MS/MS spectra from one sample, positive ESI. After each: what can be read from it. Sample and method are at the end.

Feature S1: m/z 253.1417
91.054, 9 C7H7+ (loss of C5H15NaO4) / 93.070, 6 / 98.976, 7 / 105.071, 6 C8H9+ (loss of C4H13NaO4) / 109.067, 9 C7H9O+ (loss of C5H13NaO3) / 119.086, 6 C9H11+ (loss of C3H11NaO4) / 123.081, 7 C8H11O+ (loss of C4H11NaO3) / 131.086, 5 / 133.102, 10 C10H13+ (loss of C2H9NaO4) / 135.082, 7 C9H11O+ (loss of C3H11NaO3) / 181.053, 6 / 199.064, 7 / 207.100, 21 C10H16NaO3+ (loss of C2H6O) / 229.076, 6 / 235.131, 18 C12H20NaO3+ (loss of H2O) / 235.183, 9 / 245.106, 7 / 253.141, 100 precursor
ID: Best ion formula, uncertain: C12H22NaO4+. This scan alone may not settle the call. Observed at 4.1 min.

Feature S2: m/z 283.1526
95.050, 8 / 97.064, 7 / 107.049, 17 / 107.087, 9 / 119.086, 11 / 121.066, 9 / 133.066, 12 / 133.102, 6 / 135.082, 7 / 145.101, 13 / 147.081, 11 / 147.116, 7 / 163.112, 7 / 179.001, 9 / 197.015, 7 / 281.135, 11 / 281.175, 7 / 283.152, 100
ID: Low-mass fragments fit 107.087 C8H11+. Tentative formulas, best first: C15H23O5+ (score 0.09, explains 76%). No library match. Observed at 4.3 min.

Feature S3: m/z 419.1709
145.065, 30 C10H9O+ / 167.071, 58 C9H11O3+ / 173.060, 100 C11H9O2+ / 190.062, 33 / 203.070, 15 C12H11O3+ / 205.086, 76 C12H13O3+ / 217.087, 63 C13H13O3+ / 218.089, 11 / 227.059, 12 / 233.077, 98 / 245.072, 16 / 246.074, 16 / 251.088, 17 / 263.080, 10 C10H15O8+ (loss of C12H12) / 315.089, 25 C17H15O6+ (loss of C5H12O2) / 330.111, 20 / 355.169, 10 / 383.165, 60
ID: Tentatively syringaresinol, COc1cc(C2OCC3C(c4cc(OC)c(O)c(OC)c4)OCC23)cc(OC)c1O (C22H26O8, [M+H]+). Class: Furanoid lignans. Observed at 4.1 min.
Candidates for C22H26O8 [M+H]+, with the chance of each: 69% syringaresinol, COc1cc(C2OCC3C(c4cc(OC)c(O)c(OC)c4)OCC23)cc(OC)c1O | 5% COc1cc(O)cc(OC)c1C1OCC2C(c3c(OC)cc(O)cc3OC)OCC12 | 26% none of these

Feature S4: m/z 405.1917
111.079, 15 C7H11O+ / 123.044, 11 C7H7O2+ / 123.079, 13 / 124.078, 12 / 125.059, 11 C7H9O2+ / 125.096, 11 C8H13O+ / 163.078, 10 C10H11O2+ / 163.110, 10 / 167.071, 100 C9H11O3+ / 168.075, 12 / 179.071, 19 C10H11O3+ / 181.049, 33 C9H9O4+ / 193.087, 14 C11H13O3+ / 211.066, 11 / 389.191, 30 / 391.213, 19 / 403.181, 12 / 405.191, 46 precursor
ID: Ion C22H29O7+, likely [M+H]+ of C22H28O7; structure open. This scan alone may not settle the call. Observed at 4.1 min.

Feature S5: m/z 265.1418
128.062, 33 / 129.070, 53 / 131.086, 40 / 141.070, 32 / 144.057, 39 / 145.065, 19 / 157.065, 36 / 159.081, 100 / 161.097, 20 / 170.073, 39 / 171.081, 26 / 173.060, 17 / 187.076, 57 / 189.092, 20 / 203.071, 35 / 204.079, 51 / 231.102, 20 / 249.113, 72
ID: Tentative formulas, best first: C15H21O4+ (score 0.19, explains 88%). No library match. Observed at 3.9 min.

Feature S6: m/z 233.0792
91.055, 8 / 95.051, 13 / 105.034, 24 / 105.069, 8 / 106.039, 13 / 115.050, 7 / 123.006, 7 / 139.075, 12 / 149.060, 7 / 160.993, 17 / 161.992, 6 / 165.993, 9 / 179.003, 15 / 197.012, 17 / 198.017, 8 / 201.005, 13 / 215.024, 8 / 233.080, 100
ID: Best ion formula, uncertain: C11H14NaO4+. Observed at 4.3 min.

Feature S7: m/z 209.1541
81.071, 25 C6H9+ (loss of C7H12O2) / 91.054, 35 C7H7+ (loss of C6H14O2) / 93.070, 41 C7H9+ (loss of C6H12O2) / 95.050, 28 C6H7O+ (loss of C7H14O) / 95.086, 36 C7H11+ (loss of C6H10O2) / 99.044, 15 C5H7O2+ (loss of C8H14) / 105.070, 34 C8H9+ (loss of C5H12O2) / 107.085, 39 C8H11+ (loss of C5H10O2) / 109.064, 25 C7H9O+ (loss of C6H12O) / 109.101, 21 C8H13+ (loss of C5H8O2) / 117.070, 23 / 119.087, 24 C9H11+ (loss of C4H10O2) / 121.066, 16 C8H9O+ (loss of C5H12O) / 121.102, 18 C9H13+ (loss of C4H8O2) / 123.081, 100 C8H11O+ (loss of C5H10O) / 131.084, 25 / 133.101, 35 C10H13+ (loss of C3H8O2) / 151.112, 35 C10H15O+ (loss of C3H6O)
ID: Ion C13H21O2+, likely [M+H]+ of C13H20O2; structure open. Observed at 4.0 min.

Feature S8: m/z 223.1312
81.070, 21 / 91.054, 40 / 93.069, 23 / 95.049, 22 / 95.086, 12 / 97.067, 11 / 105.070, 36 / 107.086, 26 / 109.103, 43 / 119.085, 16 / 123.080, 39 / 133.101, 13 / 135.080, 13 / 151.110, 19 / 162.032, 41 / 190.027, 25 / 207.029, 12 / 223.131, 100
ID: Low-mass fragments fit 109.103 C8H13+. No confident formula. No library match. Observed at 4.0 min.

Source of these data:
Organism: Homo sapiens
Acquired on: maXis
Preparation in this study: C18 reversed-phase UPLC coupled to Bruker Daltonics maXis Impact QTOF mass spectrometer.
Study design: Human fecal samples analysed by untargeted LC-MS metabolomics.
Method: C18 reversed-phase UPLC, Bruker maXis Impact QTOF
Material: feces
Title: ONR - Human- QTOF
